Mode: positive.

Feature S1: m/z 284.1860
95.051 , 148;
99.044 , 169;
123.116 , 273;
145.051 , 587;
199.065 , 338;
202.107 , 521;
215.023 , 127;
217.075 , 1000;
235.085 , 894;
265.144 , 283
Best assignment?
Tentative composition C15H26NO4+. This ion alone may not settle the call. Much of the strong signal is not assigned to this ion. tR 184 s.

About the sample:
Source: Homo sapiens
Instrument: maXis
Preparation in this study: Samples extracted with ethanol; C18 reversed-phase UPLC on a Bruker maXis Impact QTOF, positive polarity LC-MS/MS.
Material: oral cavity swab
Method: C18 RP-UPLC maXis Impact positive mode
Clinical group: healthy late preterm infant
